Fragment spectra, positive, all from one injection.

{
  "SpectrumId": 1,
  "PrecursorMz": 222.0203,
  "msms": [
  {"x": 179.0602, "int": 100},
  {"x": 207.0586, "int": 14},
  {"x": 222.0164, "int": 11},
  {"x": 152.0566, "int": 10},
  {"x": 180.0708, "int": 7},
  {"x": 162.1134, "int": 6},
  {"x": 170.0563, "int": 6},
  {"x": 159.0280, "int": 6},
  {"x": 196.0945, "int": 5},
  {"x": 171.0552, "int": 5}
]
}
Tentative composition C10H8NO3S+. A better scan would help confirm this. Some main peaks are unassigned, so the spectrum may be mixed. tR 200 s.

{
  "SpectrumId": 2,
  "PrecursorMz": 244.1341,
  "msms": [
  {"x": 159.0678, "int": 100},
  {"x": 212.1040, "int": 23},
  {"x": 198.0920, "int": 20, "ann": "C13H12NO+ (loss of C2H6O)"},
  {"x": 154.0674, "int": 18},
  {"x": 184.0683, "int": 18},
  {"x": 146.0568, "int": 17},
  {"x": 160.0665, "int": 14},
  {"x": 156.0358, "int": 14},
  {"x": 172.0711, "int": 11},
  {"x": 239.0663, "int": 11}
]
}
Likely formula C15H17NO2 ([M+H]+, ion C15H18NO2+). Confidence 0.77. tR 204 s.

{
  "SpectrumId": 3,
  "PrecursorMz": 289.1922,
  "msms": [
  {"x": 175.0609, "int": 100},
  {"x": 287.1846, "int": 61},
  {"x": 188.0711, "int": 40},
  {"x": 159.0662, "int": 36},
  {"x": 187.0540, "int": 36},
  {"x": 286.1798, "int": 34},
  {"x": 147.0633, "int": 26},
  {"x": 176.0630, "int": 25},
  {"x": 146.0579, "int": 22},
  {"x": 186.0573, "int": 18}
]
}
Tentative composition C17H25N2O2+. tR 394 s.

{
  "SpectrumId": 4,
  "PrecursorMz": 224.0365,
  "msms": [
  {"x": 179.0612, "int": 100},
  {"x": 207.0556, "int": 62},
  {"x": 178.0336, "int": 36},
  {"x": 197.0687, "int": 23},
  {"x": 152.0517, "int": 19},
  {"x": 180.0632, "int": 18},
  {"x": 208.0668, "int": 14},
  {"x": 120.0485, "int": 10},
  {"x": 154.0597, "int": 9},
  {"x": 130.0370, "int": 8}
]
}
Tentative composition C10H10NO3S+. Some main peaks are unassigned, so the spectrum may be mixed. tR 189 s.

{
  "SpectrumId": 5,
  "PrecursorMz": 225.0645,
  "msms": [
  {"x": 179.0586, "int": 100, "ann": "C12H7N2+ (loss of CH2O2)"},
  {"x": 207.0560, "int": 30, "ann": "C13H7N2O+ (loss of H2O)"},
  {"x": 180.0669, "int": 25},
  {"x": 197.0685, "int": 12},
  {"x": 102.0267, "int": 11},
  {"x": 184.9743, "int": 10},
  {"x": 152.0486, "int": 9, "ann": "C11H6N+ (loss of C2H3NO2)"},
  {"x": 171.0536, "int": 8, "ann": "C10H7N2O+ (loss of C3H2O)"},
  {"x": 208.0565, "int": 8},
  {"x": 181.0821, "int": 7}
]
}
[M+H]+ of C13H8N2O2, probably phenazine-1-carboxylic acid, O=C(O)c1cccc2nc3ccccc3nc12. A better scan would help confirm this. Confidence 0.73. tR 171 s.
Chance of each structure for C13H8N2O2 [M+H]+: phenazine-1-carboxylic acid, O=C(O)c1cccc2nc3ccccc3nc12 0.73; something else 0.27

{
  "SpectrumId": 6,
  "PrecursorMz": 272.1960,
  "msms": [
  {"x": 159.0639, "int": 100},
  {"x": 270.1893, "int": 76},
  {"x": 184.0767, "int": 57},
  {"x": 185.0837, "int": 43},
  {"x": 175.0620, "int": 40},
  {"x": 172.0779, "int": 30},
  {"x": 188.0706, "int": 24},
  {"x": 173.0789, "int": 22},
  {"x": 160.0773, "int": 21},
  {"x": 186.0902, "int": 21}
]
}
Likely magnesium adduct ion: MgC13H27N3Na+. A better scan would help confirm this. Confidence 0.60. tR 471 s.

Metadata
Sample origin: Pseudomonas aeruginosa
Mass spectrometer: microTOF LC
Preparation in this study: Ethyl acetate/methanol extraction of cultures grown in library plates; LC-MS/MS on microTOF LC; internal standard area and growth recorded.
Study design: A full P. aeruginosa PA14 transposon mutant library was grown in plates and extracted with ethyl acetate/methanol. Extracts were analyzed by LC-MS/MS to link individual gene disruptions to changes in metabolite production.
Strain: PA14
Genotype: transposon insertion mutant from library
Extract: ethyl acetate/methanol
Study: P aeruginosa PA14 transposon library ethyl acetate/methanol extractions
Tags: proteomics
